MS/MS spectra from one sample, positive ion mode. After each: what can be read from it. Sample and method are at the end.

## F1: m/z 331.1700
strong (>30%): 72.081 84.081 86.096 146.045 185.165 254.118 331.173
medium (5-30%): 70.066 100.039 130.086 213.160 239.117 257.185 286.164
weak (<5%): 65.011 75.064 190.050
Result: Fragments with one fitting formula: 130.086 C6H12NO2+, 100.039 C4H6NO2+, 86.096 C5H12N+, 84.081 C5H10N+, 72.081 C4H10N+, 70.066 C4H8N+. Possible markers: 86.096 (leucine or isoleucine immonium), 84.081 (lysine or pipecolate immonium), 70.066 (proline immonium). RT = 2.4 min

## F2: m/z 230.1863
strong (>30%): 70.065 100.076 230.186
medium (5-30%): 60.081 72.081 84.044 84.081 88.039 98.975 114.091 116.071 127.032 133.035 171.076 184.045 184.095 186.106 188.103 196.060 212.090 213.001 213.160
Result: Fragment formulas: 116.071 C5H10NO2+, 100.076 C5H10NO+, 84.081 C5H10N+, 70.065 C4H8N+. Likely formula C11H23N3O2 ([M+H]+, ion C11H24N3O2+). RT = 0.3 min

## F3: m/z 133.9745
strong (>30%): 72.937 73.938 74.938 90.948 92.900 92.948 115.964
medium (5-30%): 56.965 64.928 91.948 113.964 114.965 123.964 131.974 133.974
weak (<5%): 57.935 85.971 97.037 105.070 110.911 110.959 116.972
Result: Likely inorganic or metal-containing ion. RT = 12.2 min

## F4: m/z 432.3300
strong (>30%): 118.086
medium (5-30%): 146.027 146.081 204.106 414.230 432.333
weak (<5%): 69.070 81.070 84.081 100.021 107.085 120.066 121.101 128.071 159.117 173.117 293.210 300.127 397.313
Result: Fragments with one fitting formula: 146.081 C6H12NO3+, 118.086 C5H12NO2+. RT = 4.0 min

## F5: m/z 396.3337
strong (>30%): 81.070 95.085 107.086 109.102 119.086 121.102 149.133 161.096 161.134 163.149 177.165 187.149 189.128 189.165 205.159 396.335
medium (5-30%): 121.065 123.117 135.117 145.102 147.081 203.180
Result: Tentative composition C28H43O+. The selected precursor is its M+1 isotope peak. RT = 5.6 min

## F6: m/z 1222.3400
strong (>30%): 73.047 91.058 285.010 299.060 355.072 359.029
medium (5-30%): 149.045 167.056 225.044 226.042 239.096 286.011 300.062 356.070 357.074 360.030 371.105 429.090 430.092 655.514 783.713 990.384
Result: Likely siloxane background ion. RT = 9.9 min

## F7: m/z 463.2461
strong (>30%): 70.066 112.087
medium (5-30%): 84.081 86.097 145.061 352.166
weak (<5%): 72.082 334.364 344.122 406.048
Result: Fragments with one fitting formula: 145.061 C5H9N2O3+, 112.087 C5H10N3+, 86.097 C5H12N+, 84.081 C5H10N+, 70.066 C4H8N+. Possible markers: 70.066 (proline immonium). RT = 2.6 min

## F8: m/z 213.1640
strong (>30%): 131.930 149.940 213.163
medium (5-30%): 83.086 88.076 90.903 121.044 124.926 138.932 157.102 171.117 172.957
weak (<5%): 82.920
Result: Neutral losses: C4H8 to 157.102. Tentative composition C16H21+. Possibly formed in the source. Much of the strong signal is not assigned to this ion. RT = 6.8 min

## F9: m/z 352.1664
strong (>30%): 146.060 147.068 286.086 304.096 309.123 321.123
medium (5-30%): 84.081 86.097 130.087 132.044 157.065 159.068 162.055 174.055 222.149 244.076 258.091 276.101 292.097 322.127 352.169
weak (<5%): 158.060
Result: Fragments with one fitting formula: 130.087 C6H12NO2+, 86.097 C5H12N+, 84.081 C5H10N+. Possible markers: 84.081 (lysine or pipecolate immonium). RT = 2.2 min

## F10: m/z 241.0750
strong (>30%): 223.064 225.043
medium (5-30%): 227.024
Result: Likely siloxane background ion. RT = 8.8 min

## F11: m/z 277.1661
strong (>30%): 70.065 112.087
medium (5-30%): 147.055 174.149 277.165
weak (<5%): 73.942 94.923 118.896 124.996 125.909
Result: Tentative formulas, best first: C14H21N4O2+ (score 0.69, explains 72%). Top candidate: [M+H]+ of C14H20N4O2. Under C14H21N4O2+: fragment formulas: 112.087 C5H10N3+, 70.065 C4H8N+. RT = 1.6 min

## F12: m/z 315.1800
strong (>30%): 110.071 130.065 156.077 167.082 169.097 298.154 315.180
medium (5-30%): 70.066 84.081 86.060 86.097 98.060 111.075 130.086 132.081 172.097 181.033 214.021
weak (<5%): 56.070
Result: Neutral losses: NH3 to 298.154. Main product ions: 298.154 C17H20N3O2+, 169.097 C8H13N2O2+, 167.082 C8H11N2O2+, 156.077 C6H10N3O2+, 130.065 C9H8N+, 110.071 C5H8N3+. Likely formula C17H22N4O2 ([M+H]+, ion C17H23N4O2+). RT = 0.7 min

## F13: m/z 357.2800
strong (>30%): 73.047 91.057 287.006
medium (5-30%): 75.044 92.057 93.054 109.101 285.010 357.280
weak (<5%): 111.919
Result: Fragments with one fitting formula: 109.101 C8H13+, 93.054 C3H9O3+, 75.044 C3H7O2+. RT = 7.5 min

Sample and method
Source: Mus musculus
Acquired on: Q Exactive
Material: stool
Latitude and longitude as deposited: 42.06 N, 87.67 W
Time: pre sleep deprivation
Strain: C57BL/6N
Treatment: MV
Method: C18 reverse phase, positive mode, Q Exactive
Sleep: sleep deprivation
Extract: methanol-water (1:1)
Title: ONR Primary - Stool
